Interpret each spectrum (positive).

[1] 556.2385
137.0597 999 C8H9O2+
189.0912 288 C12H13O2+
131.0491 267 C9H7O+
175.0757 247 C11H11O2+
187.0757 223 C12H11O2+
161.0597 172 C10H9O2+
291.1026 134
163.0755 129 C10H11O2+
151.0755 105 C9H11O2+
323.1286 103
311.1293 96
219.1020 94 C13H15O3+
157.0647 77 C11H9O+
217.0864 69 C13H13O3+
119.0492 60 C8H7O+
259.0971 56 C15H15O4+
279.1019 55 C18H15O3+
179.0706 45 C10H11O3+
147.0437 43 C9H7O2+
153.0551 41 C8H9O3+
138.0228 38
205.0862 36
263.1059 36
271.0974 35
153.1272 34
270.0901 33
129.0698 33
191.1069 32
Result: Tentatively COc1cc(C(OC2OC(CO)C(O)C(O)C2O)C(CO)Oc2ccc(C=CCO)cc2OC)ccc1O or a related isomer (C26H34O12, [M+NH4]+). Eluted at 223 s.
Ranked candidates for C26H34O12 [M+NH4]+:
  Citrusin A, COc1cc(C=CCO)ccc1OC(CO)C(O)c1ccc(OC2OC(CO)C(O)C(O)C2O)c(OC)c1: 30%
  COc1ccc(C(OC2OC(CO)C(O)C(O)C2O)C(CO)Oc2ccc(C=CCO)cc2OC)cc1O: 13%
  COc1cc(C(OC2OC(CO)C(O)C(O)C2O)C(CO)Oc2ccc(C=CCO)cc2OC)ccc1O: 11%
  COc1cc(C(O)C(CO)Oc2ccc(C=CCOC3OC(CO)C(O)C(O)C3O)cc2OC)ccc1O: 7%
  COc1cc(C(O)C(COC2OC(CO)C(O)C(O)C2O)Oc2ccc(C=CCO)cc2OC)ccc1O: 7%
  none of these: 32%

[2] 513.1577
513.1591 999 C21H30NaO13+ precursor
147.0440 198 C9H7O2+
250.1163 117
249.1125 116 C14H17O4+
137.0595 79 C8H9O2+
104.1320 58
262.7168 52
146.0242 50
137.0702 50
96.0050 49
Result: C21H30NaO13+; most likely C21H30O13 as [M+Na]+. No structure assigned. A better scan would help confirm this. Eluted at 229 s.
Ranked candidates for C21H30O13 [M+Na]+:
  COc1cc(CO)cc(OC)c1OC1OC(COC(=O)CC(C)(O)CC(=O)O)C(O)C(O)C1O (in silico): 11%
  COc1cc(OC2OC(COC(=O)CC(C)(O)CC(=O)O)C(O)C(O)C2O)cc(OC)c1OC (in silico): 4%
  none of these: 85%

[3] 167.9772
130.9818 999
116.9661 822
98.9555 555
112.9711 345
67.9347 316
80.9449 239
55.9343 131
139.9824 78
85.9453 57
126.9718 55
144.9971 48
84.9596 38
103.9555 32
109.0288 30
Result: Likely inorganic or metal-containing ion. Eluted at 218 s.

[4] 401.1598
167.0705 999 C9H11O3+
147.0442 753 C9H7O2+
315.0874 615
330.1105 380 C18H18O6+•
107.0489 348 C7H7O+
217.0866 218 C13H13O3+
291.1030 214
279.1030 203
343.1184 195 C19H19O6+ loss of C3H6O
263.1074 184 C18H15O2+
264.0784 139 C17H12O3+•
247.0758 139
205.0858 123 C12H13O3+
307.0963 121 C19H15O4+ loss of C3H10O3
119.0489 121 C8H7O+
259.0764 117
159.0805 116 C11H11O+
145.0649 107 C10H9O+
231.0806 107
308.1046 101 C19H16O4+•
219.0816 100
271.0960 97 C16H15O4+
187.0756 87 C12H11O2+
233.0970 86
368.1246 83
173.0595 80 C11H9O2+
248.0841 79
323.1283 73 C20H19O4+ loss of C2H6O3
Result: The ion is C22H25O7+. Eluted at 226 s.
Ranked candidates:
  syringaresinol, COc1cc(C2OCC3C(c4cc(OC)c(O)c(OC)c4)OCC23)cc(OC)c1O as [M+H-H2O]+: 30%
  C=C1C(=C)C(c2cc(OC)c(O)c(OC)c2)OC1c1cc(OC)c(O)c(OC)c1 as [M+H]+: 6%
  none of these: 64%

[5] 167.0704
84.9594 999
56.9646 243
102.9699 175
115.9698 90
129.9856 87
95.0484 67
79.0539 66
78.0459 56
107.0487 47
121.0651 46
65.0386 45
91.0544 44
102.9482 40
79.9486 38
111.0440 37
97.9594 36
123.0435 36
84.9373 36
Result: Best ion formula, uncertain: C9H11O3+. Possibly formed in the source. Much of the strong signal is not assigned to this ion. Eluted at 219 s.

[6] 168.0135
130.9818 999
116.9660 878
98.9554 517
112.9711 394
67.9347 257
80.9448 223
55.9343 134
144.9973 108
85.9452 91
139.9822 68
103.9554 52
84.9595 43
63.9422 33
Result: Likely inorganic or metal-containing ion. Eluted at 218 s.

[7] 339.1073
147.0440 999 C9H7O2+
148.0473 525
149.0495 505
119.0490 155 C8H7O+
91.0540 70 C7H7+
120.0524 65
137.0597 37
121.0547 32
Result: C16H19O8+; most likely C16H18O8 as [M+H]+. No structure assigned. Eluted at 229 s.

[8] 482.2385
107.0489 999 C7H7O+
121.0646 666 C8H9O+
151.0754 333 C9H11O2+
133.0647 106 C9H9O+
147.0442 106 C9H7O2+
145.0648 41 C10H9O+
283.1336 37
193.0860 35
Result: Best ion formula, uncertain: C24H36NO9+. Eluted at 227 s.

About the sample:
Species: Piper
Mass spectrometer: Orbitrap ID-X
Preparation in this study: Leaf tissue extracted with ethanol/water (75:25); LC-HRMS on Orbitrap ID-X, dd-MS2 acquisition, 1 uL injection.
Material: leaf
Method: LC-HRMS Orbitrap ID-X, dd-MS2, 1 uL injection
Extract: ethanol/water 75:25
Study: Piper Plants LC-HRMS Screening
Accession: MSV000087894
